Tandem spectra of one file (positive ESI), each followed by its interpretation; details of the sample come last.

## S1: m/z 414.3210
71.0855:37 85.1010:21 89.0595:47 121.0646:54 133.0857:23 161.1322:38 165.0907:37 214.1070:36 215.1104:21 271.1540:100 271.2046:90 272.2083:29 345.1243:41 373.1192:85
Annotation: Best ion formula, uncertain: C23H44NO5+. (p = 0.63). Retention time: 428 s.
Peak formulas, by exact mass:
- 71.0855 C5H11+
- 85.1010 C6H13+
- 121.0646 C8H9O+
- 161.1322 C12H17+
- 165.0907 C10H13O2+
- 214.1070 C10H16NO4+
- 271.1540 C14H23O5+

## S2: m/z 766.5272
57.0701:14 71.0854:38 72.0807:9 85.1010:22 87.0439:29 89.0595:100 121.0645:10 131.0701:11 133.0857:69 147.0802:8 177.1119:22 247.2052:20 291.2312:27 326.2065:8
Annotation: Tentatively CCCCCCCCCc1ccc(OCCOCCOCCOCCOCCOCCOCCOCCOCCOCCOCCOCCO)cc1 or a related isomer (C39H72O13, [M+NH4]+). (p = 0.52). Retention time: 419 s.
Peak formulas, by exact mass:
- 57.0701 C4H9+
- 71.0854 C5H11+
- 85.1010 C6H13+
- 87.0439 C4H7O2+
- 89.0595 C4H9O2+
- 121.0645 C8H9O+
- 131.0701 C6H11O3+
- 133.0857 C6H13O3+
- 147.0802 C10H11O+
- 177.1119 C8H17O4+
- 247.2052 C17H27O+
- 291.2312 C19H31O2+
Chance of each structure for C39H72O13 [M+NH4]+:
- CCCCCCCCCc1ccc(OCCOCCOCCOCCOCCOCCOCCOCCOCCOCCOCCOCCO)cc1: 0.33
- CCCCCCC(C)(C)c1ccc(OCCOCCOCCOCCOCCOCCOCCOCCOCCOCCOCCOCCO)cc1: 0.04
- other: 0.63

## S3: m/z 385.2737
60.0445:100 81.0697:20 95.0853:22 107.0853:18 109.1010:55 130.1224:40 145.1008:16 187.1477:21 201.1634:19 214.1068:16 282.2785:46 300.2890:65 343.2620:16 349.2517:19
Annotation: Best ion formula, uncertain: C25H37O3+. Some main peaks are unassigned, so the spectrum may be mixed. Retention time: 430 s.

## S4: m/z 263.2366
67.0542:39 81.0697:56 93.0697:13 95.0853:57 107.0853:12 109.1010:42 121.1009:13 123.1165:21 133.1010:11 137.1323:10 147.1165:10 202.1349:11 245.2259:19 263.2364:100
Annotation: Ion formula C18H31O+; adduct and structure open. Likely class: Fatty Acyls. (p = 1.00). Retention time: 430 s.
Peak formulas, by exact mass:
- 67.0542 C5H7+
- 81.0697 C6H9+
- 93.0697 C7H9+
- 95.0853 C7H11+
- 107.0853 C8H11+
- 109.1010 C8H13+
- 121.1009 C9H13+
- 123.1165 C9H15+
- 133.1010 C10H13+
- 137.1323 C10H17+
- 147.1165 C11H15+
- 245.2259 C18H29+ loss of H2O
- 263.2364 C18H31O+ (precursor)

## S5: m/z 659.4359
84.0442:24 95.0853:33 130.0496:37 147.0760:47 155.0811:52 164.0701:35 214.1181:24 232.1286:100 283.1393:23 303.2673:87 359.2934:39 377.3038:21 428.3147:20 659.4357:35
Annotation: Tentatively Fusaristatin A, C=C1NC(=O)C(C)C(CCC(C)C(=O)C=CC(C)=CCCC(C)CCCCCC)OC(=O)C(CCC(N)=O)NC(=O)C(C)CNC1=O or a related isomer (C36H58N4O7, [M+H]+). (p = 0.69). Retention time: 423 s.
Peak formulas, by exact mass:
- 84.0442 C4H6NO+
- 95.0853 C7H11+
- 130.0496 C5H8NO3+
- 147.0760 C5H11N2O3+
- 155.0811 C7H11N2O2+
- 164.0701 C9H10NO2+
- 214.1181 C9H16N3O3+
- 232.1286 C9H18N3O4+
- 283.1393 C12H19N4O4+
- 303.2673 C21H35O+
- 359.2934 C24H39O2+
- 377.3038 C24H41O3+
- 428.3147 C27H42NO3+
- 659.4357 C36H59N4O7+ (precursor)
Chance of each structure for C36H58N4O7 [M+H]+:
- Fusaristatin A, C=C1NC(=O)C(C)C(CCC(C)C(=O)C=CC(C)=CCCC(C)CCCCCC)OC(=O)C(CCC(N)=O)NC(=O)C(C)CNC1=O: 0.69
- other: 0.31

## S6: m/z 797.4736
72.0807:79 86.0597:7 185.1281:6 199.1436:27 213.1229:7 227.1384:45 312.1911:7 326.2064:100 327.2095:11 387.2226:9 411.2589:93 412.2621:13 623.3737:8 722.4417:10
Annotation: Losses from the precursor: C2H5NO2 to 722.4417. Small ions: 86.0597 C4H8NO+, 72.0807 C4H10N+. Retention time: 419 s.

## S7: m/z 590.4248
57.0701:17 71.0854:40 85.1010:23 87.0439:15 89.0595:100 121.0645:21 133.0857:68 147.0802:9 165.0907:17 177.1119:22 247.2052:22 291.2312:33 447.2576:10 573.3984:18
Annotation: Tentatively CCCCCCCCCc1ccc(OCCOCCOCCOCCOCCOCCOCCOCCO)cc1 or a related isomer (C31H56O9, [M+NH4]+). Likely class: Phenol ethers. (p = 0.52). Retention time: 424 s.
Peak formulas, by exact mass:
- 57.0701 C4H9+
- 71.0854 C5H11+
- 85.1010 C6H13+
- 87.0439 C4H7O2+
- 121.0645 C8H9O+
- 147.0802 C10H11O+
- 165.0907 C10H13O2+
- 247.2052 C17H27O+
- 291.2312 C19H31O2+
- 447.2576 C22H39O9+
- 573.3984 C31H57O9+ loss of NH3
Chance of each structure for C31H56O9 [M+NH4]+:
- CCCCCCCCCc1ccc(OCCOCCOCCOCCOCCOCCOCCOCCO)cc1: 0.30
- CCCCCCC(C)(C)c1ccc(OCCOCCOCCOCCOCCOCCOCCOCCO)cc1: 0.20
- other: 0.50

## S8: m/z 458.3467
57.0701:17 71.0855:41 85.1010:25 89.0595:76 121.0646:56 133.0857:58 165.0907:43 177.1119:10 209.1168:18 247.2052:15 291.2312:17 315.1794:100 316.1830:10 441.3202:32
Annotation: Tentatively CCCCCCCCCc1ccc(OCCOCCOCCOCCOCCO)cc1 or a related isomer (C25H44O6, [M+NH4]+). Likely class: Benzene and substituted derivatives. (p = 0.51). Retention time: 427 s.
Peak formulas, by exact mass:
- 57.0701 C4H9+
- 71.0855 C5H11+
- 85.1010 C6H13+
- 121.0646 C8H9O+
- 165.0907 C10H13O2+
- 209.1168 C12H17O3+
- 247.2052 C17H27O+
- 315.1794 C16H27O6+
- 441.3202 C25H45O6+ loss of NH3
Chance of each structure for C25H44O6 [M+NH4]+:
- CCCCCCC(C)(C)c1ccc(OCCOCCOCCOCCOCCO)cc1: 0.28
- CCCCCCCCCc1ccc(OCCOCCOCCOCCOCCO)cc1: 0.14
- other: 0.58

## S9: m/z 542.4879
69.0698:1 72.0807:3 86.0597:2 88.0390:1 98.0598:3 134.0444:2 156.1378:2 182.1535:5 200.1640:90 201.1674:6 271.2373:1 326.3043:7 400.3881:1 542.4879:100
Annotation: Best ion formula, uncertain: C31H64N3O4+. (p = 0.58). Retention time: 418 s.
Peak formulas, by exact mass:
- 182.1535 C11H20NO+
- 200.1640 C11H22NO2+
- 326.3043 C20H40NO2+
- 542.4879 C31H64N3O4+ (precursor)

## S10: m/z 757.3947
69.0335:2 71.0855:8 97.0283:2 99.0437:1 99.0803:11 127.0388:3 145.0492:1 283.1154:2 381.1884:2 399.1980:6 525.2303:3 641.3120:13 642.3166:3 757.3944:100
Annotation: Likely formula C36H62O15 ([M+Na]+, ion C36H62NaO15+). (p = 0.72). Retention time: 427 s.
Peak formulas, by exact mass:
- 69.0335 C4H5O+
- 71.0855 C5H11+
- 97.0283 C5H5O2+
- 99.0437 C5H7O2+
- 99.0803 C6H11O+
- 127.0388 C6H7O3+
- 145.0492 C6H9O4+
- 283.1154 C12H20NaO6+
- 399.1980 C18H32NaO8+
- 525.2303 C24H38NaO11+
- 641.3120 C30H50NaO13+
- 757.3944 C36H62NaO15+ (precursor)

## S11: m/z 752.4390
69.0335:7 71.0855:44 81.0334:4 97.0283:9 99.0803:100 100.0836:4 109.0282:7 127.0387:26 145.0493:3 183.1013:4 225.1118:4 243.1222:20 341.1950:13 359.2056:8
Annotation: Best ion formula, uncertain: C36H66NO15+. (p = 0.61). Retention time: 427 s.
Peak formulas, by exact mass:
- 69.0335 C4H5O+
- 71.0855 C5H11+
- 81.0334 C5H5O+
- 97.0283 C5H5O2+
- 99.0803 C6H11O+
- 109.0282 C6H5O2+
- 127.0387 C6H7O3+
- 183.1013 C10H15O3+
- 243.1222 C12H19O5+
- 341.1950 C18H29O6+
- 359.2056 C18H31O7+

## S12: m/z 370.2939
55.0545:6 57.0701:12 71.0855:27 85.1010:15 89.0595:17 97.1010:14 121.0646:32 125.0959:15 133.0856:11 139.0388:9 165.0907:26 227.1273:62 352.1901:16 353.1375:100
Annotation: Likely formula C21H36O4 ([M+NH4]+, ion C21H40NO4+). A better scan would help confirm this. (p = 0.89). Retention time: 428 s.
Peak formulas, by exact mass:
- 55.0545 C4H7+
- 57.0701 C4H9+
- 71.0855 C5H11+
- 85.1010 C6H13+
- 97.1010 C7H13+
- 121.0646 C8H9O+
- 125.0959 C8H13O+
- 139.0388 C7H7O3+
- 165.0907 C10H13O2+
- 227.1273 C12H19O4+

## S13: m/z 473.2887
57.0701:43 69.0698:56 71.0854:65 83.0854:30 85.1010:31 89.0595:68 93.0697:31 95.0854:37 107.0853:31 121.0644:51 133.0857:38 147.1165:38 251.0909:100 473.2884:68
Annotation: Best ion formula, uncertain: C28H41O6+. A better scan would help confirm this. (p = 0.89). Retention time: 417 s.
Peak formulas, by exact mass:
- 57.0701 C4H9+
- 69.0698 C5H9+
- 71.0854 C5H11+
- 83.0854 C6H11+
- 85.1010 C6H13+
- 93.0697 C7H9+
- 95.0854 C7H11+
- 107.0853 C8H11+
- 121.0644 C8H9O+
- 147.1165 C11H15+
- 251.0909 C13H15O5+
- 473.2884 C28H41O6+ (precursor)

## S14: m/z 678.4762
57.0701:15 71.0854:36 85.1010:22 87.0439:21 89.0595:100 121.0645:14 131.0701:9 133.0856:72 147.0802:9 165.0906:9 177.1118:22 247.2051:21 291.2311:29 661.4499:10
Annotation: Tentatively CCCCCCCCCc1ccc(OCCOCCOCCOCCOCCOCCOCCOCCOCCOCCO)cc1 or a related isomer (C35H64O11, [M+NH4]+). (p = 0.52). Retention time: 422 s.
Peak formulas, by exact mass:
- 57.0701 C4H9+
- 71.0854 C5H11+
- 85.1010 C6H13+
- 87.0439 C4H7O2+
- 89.0595 C4H9O2+
- 121.0645 C8H9O+
- 131.0701 C6H11O3+
- 133.0856 C6H13O3+
- 147.0802 C10H11O+
- 165.0906 C10H13O2+
- 177.1118 C8H17O4+
- 247.2051 C17H27O+
- 291.2311 C19H31O2+
- 661.4499 C35H65O11+ loss of NH3
Chance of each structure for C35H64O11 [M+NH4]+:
- CCCCCCCCCc1ccc(OCCOCCOCCOCCOCCOCCOCCOCCOCCOCCO)cc1: 0.18
- CCCCCCC(C)(C)c1ccc(OCCOCCOCCOCCOCCOCCOCCOCCOCCOCCO)cc1: 0.14
- CC(C)CC(C)CC(C)c1ccc(OCCOCCOCCOCCOCCOCCOCCOCCOCCOCCO)cc1: 0.06
- other: 0.62

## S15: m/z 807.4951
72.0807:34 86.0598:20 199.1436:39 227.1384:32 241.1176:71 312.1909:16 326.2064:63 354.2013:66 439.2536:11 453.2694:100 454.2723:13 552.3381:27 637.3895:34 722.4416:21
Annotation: Small ions: 86.0598 C4H8NO+, 72.0807 C4H10N+. Retention time: 419 s.

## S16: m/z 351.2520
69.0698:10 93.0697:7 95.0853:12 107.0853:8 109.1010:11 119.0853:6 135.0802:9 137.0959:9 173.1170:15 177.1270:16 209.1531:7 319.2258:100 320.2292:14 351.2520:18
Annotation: Likely formula C21H34O4 ([M+H]+, ion C21H35O4+). (p = 0.81). Retention time: 416 s.
Peak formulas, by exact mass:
- 69.0698 C5H9+
- 93.0697 C7H9+
- 95.0853 C7H11+
- 107.0853 C8H11+
- 109.1010 C8H13+
- 119.0853 C9H11+
- 135.0802 C9H11O+
- 137.0959 C9H13O+
- 173.1170 C9H17O3+
- 177.1270 C12H17O+
- 209.1531 C13H21O2+
- 319.2258 C20H31O3+ loss of CH4O
- 351.2520 C21H35O4+ (precursor)

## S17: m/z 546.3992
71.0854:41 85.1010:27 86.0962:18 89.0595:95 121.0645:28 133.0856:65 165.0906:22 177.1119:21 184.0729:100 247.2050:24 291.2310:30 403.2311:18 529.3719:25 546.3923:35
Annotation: Losses from the precursor: NH3 to 529.3719. Small ions: 133.0856 C6H13O3+, 121.0645 C8H9O+, 89.0595 C4H9O2+, 86.0962 C5H12N+, 85.1010 C6H13+, 71.0854 C5H11+. Possible markers: 133.0856 (polyethylene glycol unit), 89.0595 (polyethylene glycol unit). Retention time: 423 s.

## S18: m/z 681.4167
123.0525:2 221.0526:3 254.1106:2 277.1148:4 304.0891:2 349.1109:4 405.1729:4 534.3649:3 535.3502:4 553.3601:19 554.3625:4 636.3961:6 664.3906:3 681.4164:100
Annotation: Tentatively Fusaristatin A, C=C1NC(=O)C(C)C(CCC(C)C(=O)C=CC(C)=CCCC(C)CCCCCC)OC(=O)C(CCC(N)=O)NC(=O)C(C)CNC1=O or a related isomer (C36H58N4O7, [M+Na]+). (p = 0.51). Retention time: 423 s.
Peak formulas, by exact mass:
- 123.0525 C4H8N2NaO+
- 221.0526 C8H10N2NaO4+
- 254.1106 C9H17N3NaO4+
- 277.1148 C12H18N2NaO4+
- 304.0891 C12H15N3NaO5+
- 349.1109 C13H18N4NaO6+
- 405.1729 C17H26N4NaO6+
- 534.3649 C31H49N3NaO3+
- 636.3961 C35H55N3NaO6+ loss of CH3NO
- 664.3906 C36H55N3NaO7+ loss of NH3
- 681.4164 C36H58N4NaO7+ (precursor)
Chance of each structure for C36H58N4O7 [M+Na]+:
- Fusaristatin A, C=C1NC(=O)C(C)C(CCC(C)C(=O)C=CC(C)=CCCC(C)CCCCCC)OC(=O)C(CCC(N)=O)NC(=O)C(C)CNC1=O: 0.51
- other: 0.49

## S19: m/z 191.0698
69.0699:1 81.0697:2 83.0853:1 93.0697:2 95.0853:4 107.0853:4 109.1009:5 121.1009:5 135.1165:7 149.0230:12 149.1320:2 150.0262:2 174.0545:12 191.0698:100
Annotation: Best ion formula, uncertain: C11H11O3+. A better scan would help confirm this. Retention time: 421 s.

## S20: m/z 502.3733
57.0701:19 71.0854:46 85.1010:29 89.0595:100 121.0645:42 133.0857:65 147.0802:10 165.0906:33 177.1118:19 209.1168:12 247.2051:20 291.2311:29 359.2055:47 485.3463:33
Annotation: Tentatively CCCCCCCCCc1ccc(OCCOCCOCCOCCOCCOCCO)cc1 or a related isomer (C27H48O7, [M+NH4]+). Likely class: Benzene and substituted derivatives. (p = 0.51). Retention time: 425 s.
Peak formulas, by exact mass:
- 57.0701 C4H9+
- 71.0854 C5H11+
- 85.1010 C6H13+
- 121.0645 C8H9O+
- 147.0802 C10H11O+
- 165.0906 C10H13O2+
- 209.1168 C12H17O3+
- 247.2051 C17H27O+
- 359.2055 C18H31O7+
- 485.3463 C27H49O7+ loss of NH3
Chance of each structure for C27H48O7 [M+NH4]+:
- CCCCCCC(C)(C)c1ccc(OCCOCCOCCOCCOCCOCCO)cc1: 0.21
- CCCCCCCCCc1ccc(OCCOCCOCCOCCOCCOCCO)cc1: 0.14
- other: 0.65

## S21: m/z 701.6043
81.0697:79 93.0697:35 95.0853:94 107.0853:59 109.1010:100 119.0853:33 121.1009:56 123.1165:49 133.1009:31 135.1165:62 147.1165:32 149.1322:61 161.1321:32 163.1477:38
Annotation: Small ions: 163.1477 C12H19+, 161.1321 C12H17+, 149.1322 C11H17+, 147.1165 C11H15+, 135.1165 C10H15+, 133.1009 C10H13+, 123.1165 C9H15+, 121.1009 C9H13+, 119.0853 C9H11+, 109.1010 C8H13+, 107.0853 C8H11+, 95.0853 C7H11+, 93.0697 C7H9+, 81.0697 C6H9+. Retention time: 418 s.

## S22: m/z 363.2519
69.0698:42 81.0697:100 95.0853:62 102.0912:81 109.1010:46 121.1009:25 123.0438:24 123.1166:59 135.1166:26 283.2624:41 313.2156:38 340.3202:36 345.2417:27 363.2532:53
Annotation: Losses from the precursor: H2O to 345.2417. Small ions: 135.1166 C10H15+, 123.1166 C9H15+, 123.0438 C7H7O2+, 121.1009 C9H13+, 109.1010 C8H13+, 102.0912 C5H12NO+, 95.0853 C7H11+, 81.0697 C6H9+, 69.0698 C5H9+. Retention time: 418 s.

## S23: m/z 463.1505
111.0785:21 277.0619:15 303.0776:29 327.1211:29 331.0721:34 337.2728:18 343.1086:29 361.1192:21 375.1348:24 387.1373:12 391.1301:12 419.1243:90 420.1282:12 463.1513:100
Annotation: Best ion formula, uncertain: C24H28ClO7+. (p = 0.77). Retention time: 422 s.
Peak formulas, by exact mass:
- 277.0619 C15H14ClO3+
- 303.0776 C17H16ClO3+
- 331.0721 C18H16ClO4+
- 343.1086 C20H20ClO3+
- 361.1192 C20H22ClO4+
- 375.1348 C21H24ClO4+ loss of C3H4O3
- 391.1301 C21H24ClO5+ loss of C3H4O2
- 419.1243 C22H24ClO6+ loss of C2H4O
- 463.1513 C24H28ClO7+ (precursor)

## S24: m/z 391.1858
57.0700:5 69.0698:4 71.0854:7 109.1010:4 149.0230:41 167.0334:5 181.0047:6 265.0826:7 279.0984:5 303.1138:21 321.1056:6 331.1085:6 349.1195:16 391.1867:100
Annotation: Small ions: 109.1010 C8H13+, 71.0854 C5H11+, 69.0698 C5H9+, 57.0700 C4H9+. Retention time: 429 s.

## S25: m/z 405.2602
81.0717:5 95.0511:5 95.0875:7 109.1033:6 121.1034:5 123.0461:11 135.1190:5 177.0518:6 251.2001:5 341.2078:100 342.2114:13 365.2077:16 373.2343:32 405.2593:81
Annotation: Likely formula C22H38O5 ([M+Na]+, ion C22H38NaO5+). A better scan would help confirm this. (p = 0.75). Retention time: 421 s.
Peak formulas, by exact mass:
- 177.0518 C8H10NaO3+
- 251.2001 C16H27O2+
- 373.2343 C21H34NaO4+ loss of CH4O
- 405.2593 C22H38NaO5+ (precursor)
Chance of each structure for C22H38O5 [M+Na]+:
- CCCCCC(C=CC1C(OC)CC(O)C1CC=CCCCC(=O)O)OC: 0.11
- COC1(C=CCCCCCCO)CCCC1(CC=CCCCC(=O)O)OC: 0.06
- COC1CCC(CC=CCCCC(=O)O)(OC)C1C=CCCCCCCO: 0.03
- other: 0.80

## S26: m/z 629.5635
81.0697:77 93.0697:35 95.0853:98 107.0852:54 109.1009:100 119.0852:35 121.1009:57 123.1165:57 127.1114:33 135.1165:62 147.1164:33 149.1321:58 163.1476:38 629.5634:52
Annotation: Formula candidates: C45H73O+ 0.88. If right, neutral C45H72O, [M+H]+. Assuming C45H73O+: peaks explained: 163.1476 C12H19+, 149.1321 C11H17+, 147.1164 C11H15+, 135.1165 C10H15+, 127.1114 C8H15O+, 123.1165 C9H15+, 121.1009 C9H13+, 119.0852 C9H11+, 109.1009 C8H13+, 107.0852 C8H11+, 95.0853 C7H11+, 93.0697 C7H9+, 81.0697 C6H9+. Retention time: 416 s.

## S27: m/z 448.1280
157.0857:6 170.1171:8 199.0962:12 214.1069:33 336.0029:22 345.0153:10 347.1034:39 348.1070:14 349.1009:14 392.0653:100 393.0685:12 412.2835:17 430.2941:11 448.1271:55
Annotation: Formula candidates: C18H28NO8P2+ 0.32. Losses from the precursor: C4H8 to 392.0653. Small ions: 170.1171 C9H16NO2+, 157.0857 C8H13O3+. Retention time: 420 s.

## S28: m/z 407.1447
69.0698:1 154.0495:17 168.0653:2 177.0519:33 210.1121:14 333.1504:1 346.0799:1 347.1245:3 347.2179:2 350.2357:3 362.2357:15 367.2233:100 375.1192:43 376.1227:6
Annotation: Losses from the precursor: CH4O to 375.1192. Small ions: 154.0495 C7H8NO3+. Retention time: 427 s.

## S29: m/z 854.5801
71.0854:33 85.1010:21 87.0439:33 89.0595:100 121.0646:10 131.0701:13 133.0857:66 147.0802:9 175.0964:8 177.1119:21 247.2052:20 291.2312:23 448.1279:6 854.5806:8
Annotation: Tentatively CCCCCCCCCc1ccc(OCCOCCOCCOCCOCCOCCOCCOCCOCCOCCOCCOCCOCCOCCO)cc1 or a related isomer (C43H80O15, [M+NH4]+). (p = 0.52). Retention time: 419 s.
Peak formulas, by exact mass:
- 71.0854 C5H11+
- 85.1010 C6H13+
- 87.0439 C4H7O2+
- 89.0595 C4H9O2+
- 121.0646 C8H9O+
- 131.0701 C6H11O3+
- 133.0857 C6H13O3+
- 147.0802 C10H11O+
- 175.0964 C8H15O4+
- 177.1119 C8H17O4+
- 247.2052 C17H27O+
- 291.2312 C19H31O2+
- 448.1279 C14H26NO15+
- 854.5806 C43H84NO15+ (precursor)
Chance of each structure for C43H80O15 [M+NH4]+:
- CCCCCCCCCc1ccc(OCCOCCOCCOCCOCCOCCOCCOCCOCCOCCOCCOCCOCCOCCO)cc1: 0.33
- CCC(C)CCC(CC)c1ccc(OCCOCCOCCOCCOCCOCCOCCOCCOCCOCCOCCOCCOCCOCCO)cc1: 0.06
- CCCCCCC(C)(C)c1ccc(OCCOCCOCCOCCOCCOCCOCCOCCOCCOCCOCCOCCOCCOCCO)cc1: 0.04
- other: 0.57

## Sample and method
Instrument: Q Exactive
Run type: pooled QC
Method: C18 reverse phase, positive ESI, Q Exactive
Project: Chemical and Genetic Fungal Diversity
Keywords: LCMS, ALTERNARIA
Repository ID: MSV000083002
